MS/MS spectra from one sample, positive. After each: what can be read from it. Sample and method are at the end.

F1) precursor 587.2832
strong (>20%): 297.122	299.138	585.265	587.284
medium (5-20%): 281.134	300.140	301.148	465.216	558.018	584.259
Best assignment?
Tentative composition C33H39N4O6+. Likely class: Tetrapyrroles and derivatives. Observed at 4.0 min.
Peak assignments: 297.122 C17H17N2O3+ | 299.138 C17H19N2O3+ | 301.148 C12H21N4O5+ | 465.216 C30H29N2O3+ | 587.284 precursor

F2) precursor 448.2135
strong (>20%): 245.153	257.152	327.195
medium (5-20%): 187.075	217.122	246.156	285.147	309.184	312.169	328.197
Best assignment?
Tentative composition C24H34NO5S+. Observed at 4.0 min.
Peak assignments: 187.075 C12H11O2+ | 217.122 C14H17O2+ | 245.153 C16H21O2+ | 257.152 C17H21O2+ | 285.147 C18H21O3+ | 309.184 C21H25O2+

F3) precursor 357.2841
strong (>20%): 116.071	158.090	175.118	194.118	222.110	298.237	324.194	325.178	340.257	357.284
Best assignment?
Losses from the precursor: NH3 to 340.257. Small ions: 116.071 C5H10NO2+. Observed at 4.0 min.

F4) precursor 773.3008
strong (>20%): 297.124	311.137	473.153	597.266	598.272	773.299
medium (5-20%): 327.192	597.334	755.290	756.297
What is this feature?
Losses from the precursor: H2O to 755.290, C6H8O6 to 597.266. Observed at 4.0 min.

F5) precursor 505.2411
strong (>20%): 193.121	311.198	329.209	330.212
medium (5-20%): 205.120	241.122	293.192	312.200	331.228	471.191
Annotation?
Tentative composition C27H37O9+. Observed at 4.0 min.
Peak assignments: 193.121 C12H17O2+ | 205.120 C13H17O2+ | 241.122 C16H17O2+ | 293.192 C14H29O6+ | 311.198 C21H27O2+ | 329.209 C21H29O3+

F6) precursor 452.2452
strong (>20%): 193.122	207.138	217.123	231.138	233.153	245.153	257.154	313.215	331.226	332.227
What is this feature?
Tentative composition C24H38NO5S+. Observed at 4.1 min.
Peak assignments: 193.122 C12H17O2+ | 207.138 C13H19O2+ | 217.123 C14H17O2+ | 231.138 C15H19O2+ | 233.153 C15H21O2+ | 245.153 C16H21O2+ | 313.215 C21H29O2+ | 331.226 C21H31O3+

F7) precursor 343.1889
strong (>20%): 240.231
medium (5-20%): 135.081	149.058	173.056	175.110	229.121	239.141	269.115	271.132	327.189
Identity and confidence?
Ion C21H27O4+, likely [M+H]+ of C21H26O4; structure open. Some main peaks are unassigned, so the spectrum may be mixed. Observed at 4.1 min.

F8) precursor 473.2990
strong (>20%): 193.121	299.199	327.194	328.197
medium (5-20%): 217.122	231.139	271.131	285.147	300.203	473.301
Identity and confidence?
Ion C27H41N2O5+, likely [M+H]+ of C27H40N2O5; structure open. Observed at 4.1 min.
Candidates for C27H40N2O5 [M+H]+, with the chance of each: 0.17 CCCCCc1cc(O)c2c(c1)OC(C)(C)C1CCC(C(=O)NC(CCCCN)C(=O)O)=CC21 (in silico) | 0.83 other
Peak assignments: 193.121 C12H17O2+ | 217.122 C14H17O2+ | 271.131 C17H19O3+ | 285.147 C18H21O3+ | 299.199 C20H27O2+ | 327.194 C21H27O3+ | 473.301 precursor

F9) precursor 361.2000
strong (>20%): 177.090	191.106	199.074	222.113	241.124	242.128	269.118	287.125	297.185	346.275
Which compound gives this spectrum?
Tentative composition C21H29O5+. This ion alone may not settle the call. Observed at 4.1 min.

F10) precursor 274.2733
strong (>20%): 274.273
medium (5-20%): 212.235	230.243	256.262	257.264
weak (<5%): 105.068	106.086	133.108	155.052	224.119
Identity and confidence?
The ion is C16H36NO2+. Observed at 4.2 min.

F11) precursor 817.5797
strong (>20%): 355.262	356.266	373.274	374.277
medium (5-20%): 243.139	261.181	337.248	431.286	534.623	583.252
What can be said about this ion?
The ion is C48H81O10+. A better scan would help confirm this. Observed at 4.2 min.
Peak assignments: 355.262 C24H35O2+ | 373.274 C24H37O3+

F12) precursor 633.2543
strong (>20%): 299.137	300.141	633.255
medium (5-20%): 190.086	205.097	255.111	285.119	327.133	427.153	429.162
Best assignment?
Tentative composition C33H37N4O9+. Observed at 4.2 min.
Peak assignments: 190.086 C11H12NO2+ | 205.097 C11H13N2O2+ | 255.111 C15H15N2O2+ | 299.137 C17H19N2O3+ | 327.133 C18H19N2O4+ | 427.153 C27H23O5+ | 633.255 precursor

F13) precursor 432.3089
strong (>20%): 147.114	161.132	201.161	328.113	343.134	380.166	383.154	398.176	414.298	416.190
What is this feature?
Tentative composition C26H42NO4+. Some main peaks are unassigned, so the spectrum may be mixed. Observed at 4.3 min.

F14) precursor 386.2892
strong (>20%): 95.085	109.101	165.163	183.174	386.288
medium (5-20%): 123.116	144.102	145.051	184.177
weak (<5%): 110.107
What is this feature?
Ion C21H40NO5+, likely [M+H]+ of C21H39NO5; structure open. Observed at 4.3 min.
Peak assignments: 95.085 C7H11+ | 109.101 C8H13+ | 123.116 C9H15+ | 144.102 C7H14NO2+ | 145.051 C9H7NO+• | 165.163 C12H21+ | 183.174 C12H23O+ | 386.288 precursor

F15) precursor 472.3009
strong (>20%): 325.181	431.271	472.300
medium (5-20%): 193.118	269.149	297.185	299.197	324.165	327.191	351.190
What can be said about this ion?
Tentative composition C26H43NNaO5+. A better scan would help confirm this. Observed at 4.3 min.

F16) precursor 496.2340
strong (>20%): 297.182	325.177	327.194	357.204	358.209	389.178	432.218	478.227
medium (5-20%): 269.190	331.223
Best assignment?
Losses from the precursor: CH2O2 + H2O to 432.218. Observed at 4.3 min.

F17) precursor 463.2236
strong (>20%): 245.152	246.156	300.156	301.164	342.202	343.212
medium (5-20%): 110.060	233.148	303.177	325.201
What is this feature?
Small ions: 110.060 C6H8NO+. Observed at 4.4 min.

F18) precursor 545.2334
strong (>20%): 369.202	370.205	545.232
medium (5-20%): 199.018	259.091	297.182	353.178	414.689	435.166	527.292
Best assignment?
Tentative composition C27H38NaO10+. Observed at 4.4 min.
Peak assignments: 259.091 C13H16NaO4+ | 353.178 C15H29O9+ | 369.202 C21H30NaO4+ | 545.232 precursor

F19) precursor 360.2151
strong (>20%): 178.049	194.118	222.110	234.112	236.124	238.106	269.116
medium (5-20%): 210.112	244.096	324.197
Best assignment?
Tentative composition C21H30NO4+. A better scan would help confirm this. Observed at 4.4 min.
Peak assignments: 178.049 C9H8NO3+ | 210.112 C11H16NO3+ | 222.110 C12H16NO3+ | 234.112 C13H16NO3+ | 238.106 C12H16NO4+ | 244.096 C14H14NO3+ | 324.197 C21H26NO2+ loss of 2 H2O

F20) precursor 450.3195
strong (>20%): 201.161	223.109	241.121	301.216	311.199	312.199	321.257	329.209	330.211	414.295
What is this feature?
Tentative composition C26H44NO5+. Some main peaks are unassigned, so the spectrum may be mixed. Observed at 4.4 min.

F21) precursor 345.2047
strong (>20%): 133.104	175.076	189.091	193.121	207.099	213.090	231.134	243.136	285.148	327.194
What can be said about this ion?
Ion C21H29O4+, likely [M+H]+ of C21H28O4; structure open. Observed at 4.4 min.
Candidates for C21H28O4 [M+H]+, with the chance of each: 0.28 11-Nor-9-carboxy-.DELTA.9-THC, CCCCCc1cc(O)c2c(c1)OC(C)(C)C1CCC(C(=O)O)=CC21 | 0.09 Triptobenzene H, COc1c(C(C)C)cc(O)c2c1CCC1C(C)=C(C(=O)O)CCC21C | 0.63 other
Peak assignments: 189.091 C12H13O2+ | 193.121 C12H17O2+ | 207.099 C12H15O3+ | 213.090 C14H13O2+ | 243.136 C16H19O2+ | 285.148 C18H21O3+ loss of C3H8O | 327.194 C21H27O3+ loss of H2O

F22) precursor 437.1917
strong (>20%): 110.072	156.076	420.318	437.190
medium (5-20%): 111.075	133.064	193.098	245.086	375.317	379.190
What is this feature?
Tentative composition C24H30NaO6+. This ion alone may not settle the call. Observed at 4.5 min.

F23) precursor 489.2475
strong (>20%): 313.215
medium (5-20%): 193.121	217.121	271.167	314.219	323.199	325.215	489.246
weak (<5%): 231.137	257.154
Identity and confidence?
Tentative composition C27H37O8+. Observed at 4.5 min.
Peak assignments: 193.121 C12H17O2+ | 217.121 C14H17O2+ | 231.137 C15H19O2+ | 257.154 C17H21O2+ | 271.167 C18H23O2+ | 313.215 C21H29O2+ | 323.199 C22H27O2+ | 325.215 C22H29O2+ | 489.246 precursor

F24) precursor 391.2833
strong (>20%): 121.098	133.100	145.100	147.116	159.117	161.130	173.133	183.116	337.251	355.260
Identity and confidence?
Ion C24H39O4+, likely [M+H]+ of C24H38O4; structure open. Likely class: Steroids and steroid derivatives. Observed at 4.6 min.
Candidates, with the chance of each: 0.16 CC(CCC(=O)O)C1CCC2C3CC(=O)C4CC(O)CCC4(C)C3CCC12C as [M+H]+ | 0.06 3beta,7beta-Dihydroxychol-5-en-24-oic Acid, CC(CCC(=O)O)C1CCC2C3C(O)C=C4CC(O)CCC4(C)C3CCC12C as [M+H]+ | 0.04 Muricholic acid, CC(CCC(=O)O)C1CCC2C3C(O)C(O)C4CC(O)CCC4(C)C3CCC12C as [M+H-H2O]+ | 0.04 12alpha-hydroxy-3-oxo-5beta-cholan-24-oate, CC(CCC(=O)O)C1CCC2C3CCC4CC(=O)CCC4(C)C3CC(O)C12C as [M+H]+ | 0.70 other
Peak assignments: 133.100 C10H13+ | 145.100 C11H13+ | 147.116 C11H15+ | 183.116 C14H15+ | 337.251 C24H33O+ loss of 3 H2O | 355.260 C24H35O2+ loss of 2 H2O

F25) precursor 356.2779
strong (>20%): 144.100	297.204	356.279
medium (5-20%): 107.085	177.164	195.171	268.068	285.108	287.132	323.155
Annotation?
Ion C20H38NO4+, likely [M+H]+ of C20H37NO4; structure open. Observed at 4.6 min.

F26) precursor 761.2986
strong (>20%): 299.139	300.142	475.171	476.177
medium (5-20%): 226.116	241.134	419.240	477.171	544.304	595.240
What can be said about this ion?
Ion C39H45N4O12+, likely [M+H]+ of C39H44N4O12; structure open. A better scan would help confirm this. Observed at 4.6 min.
Candidates for C39H44N4O12 [M+H]+, with the chance of each: 0.17 Bilirubin glucuronide, C=CC1=C(C)C(=Cc2[nH]c(Cc3[nH]c(C=C4NC(=O)C(C)=C4C=C)c(C)c3CCC(=O)O)c(CCC(=O)OC3OC(C(=O)O)C(O)C(O)C3O)c2C)NC1=O | 0.15 mono(glucosyluronic acid)bilirubin, C=CC1=C(C)C(=Cc2[nH]c(Cc3[nH]c(C=C4NC(=O)C(C)=C4C=C)c(C)c3CCC(=O)OC3OC(C(=O)O)C(O)C(O)C3O)c(CCC(=O)O)c2C)NC1=O | 0.68 other
Peak assignments: 241.134 C15H17N2O+ | 299.139 C17H19N2O3+ | 476.177 C26H26N3O6+ | 544.304 C34H42NO5+

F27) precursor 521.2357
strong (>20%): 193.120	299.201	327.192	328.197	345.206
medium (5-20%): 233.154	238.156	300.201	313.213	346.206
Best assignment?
Ion C27H37O10+, likely [M+H]+ of C27H36O10; structure open. Observed at 4.7 min.
Candidates for C27H36O10 [M+H]+, with the chance of each: 0.39 CCCCCc1cc(O)c2c(c1)OC(C)(C)C1CCC(C(=O)OC3OC(C(=O)O)C(O)C(O)C3O)=CC21 | 0.05 CCCCCc1cc(OC2OC(C(=O)O)C(O)C(O)C2O)c2c(c1)OC(C)(C)C1CCC(C(=O)O)=CC21 | 0.56 other
Peak assignments: 193.120 C12H17O2+ | 233.154 C15H21O2+ | 238.156 C14H22O3+• | 299.201 C20H27O2+ | 313.213 C21H29O2+ | 327.192 C21H27O3+ | 345.206 C21H29O4+

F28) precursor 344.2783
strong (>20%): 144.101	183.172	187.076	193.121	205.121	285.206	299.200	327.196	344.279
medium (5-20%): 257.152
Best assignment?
Tentative composition C19H38NO4+. Some main peaks are unassigned, so the spectrum may be mixed. Observed at 4.7 min.

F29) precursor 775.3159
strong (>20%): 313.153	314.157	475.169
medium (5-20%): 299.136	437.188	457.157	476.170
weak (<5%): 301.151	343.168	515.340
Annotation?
Ion C40H47N4O12+, likely [M+H]+ of C40H46N4O12; structure open. Likely class: Tetrapyrroles and derivatives. Observed at 4.7 min.
Peak assignments: 299.136 C17H19N2O3+ | 313.153 C18H21N2O3+ | 475.169 C23H27N2O9+ | 515.340 C37H43N2+

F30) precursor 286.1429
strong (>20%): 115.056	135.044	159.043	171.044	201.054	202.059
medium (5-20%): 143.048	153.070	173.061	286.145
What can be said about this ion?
The ion is C17H20NO3+. A better scan would help confirm this. Observed at 4.7 min.
Peak assignments: 135.044 C8H7O2+ | 143.048 C10H7O+ | 159.043 C10H7O2+ | 171.044 C11H7O2+ | 201.054 C12H9O3+ loss of C5H11N | 286.145 precursor

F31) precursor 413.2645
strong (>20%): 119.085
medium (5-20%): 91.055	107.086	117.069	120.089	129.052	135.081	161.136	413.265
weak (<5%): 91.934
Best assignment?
Ion C24H38NaO4+, likely [M+Na]+ of C24H38O4; structure open. A better scan would help confirm this. Observed at 4.8 min.
Candidates for C24H38O4 [M+Na]+, with the chance of each: 0.18 CC(CCC(=O)O)C1CCC2C3CC(=O)C4CC(O)CCC4(C)C3CCC12C | 0.10 7alpha-hydroxy-3-oxo-5beta-cholan-24-oate, CC(CCC(=O)O)C1CCC2C3C(O)CC4CC(=O)CCC4(C)C3CCC12C | 0.10 12alpha-hydroxy-3-oxo-5beta-cholan-24-oate, CC(CCC(=O)O)C1CCC2C3CCC4CC(=O)CCC4(C)C3CC(O)C12C | 0.62 other
Peak assignments: 91.055 C7H7+ | 107.086 C8H11+ | 117.069 C9H9+ | 119.085 C9H11+ | 129.052 C4H10NaO3+ | 413.265 precursor

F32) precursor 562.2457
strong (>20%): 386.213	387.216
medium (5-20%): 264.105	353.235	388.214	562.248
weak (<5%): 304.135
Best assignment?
Tentative formulas, best first: C29H40NO8S+ 0.23. Losses from the precursor: C6H8O6 to 386.213. Observed at 4.9 min.

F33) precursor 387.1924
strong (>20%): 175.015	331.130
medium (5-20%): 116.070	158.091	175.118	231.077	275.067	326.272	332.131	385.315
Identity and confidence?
Tentative composition C21H27N2O5+. A better scan would help confirm this. Observed at 4.9 min.

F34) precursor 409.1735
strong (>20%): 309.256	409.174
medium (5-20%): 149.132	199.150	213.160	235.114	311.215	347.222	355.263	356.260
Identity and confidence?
Tentative composition C21H26N2NaO5+. This ion alone may not settle the call. Observed at 4.9 min.

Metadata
Sample origin: Homo sapiens
Acquired on: maXis
Preparation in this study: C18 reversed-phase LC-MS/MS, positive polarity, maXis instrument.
Method: C18 LC-MS/MS, positive mode, maXis
Material: stool
Clinical group: inflammatory bowel disease
Dataset: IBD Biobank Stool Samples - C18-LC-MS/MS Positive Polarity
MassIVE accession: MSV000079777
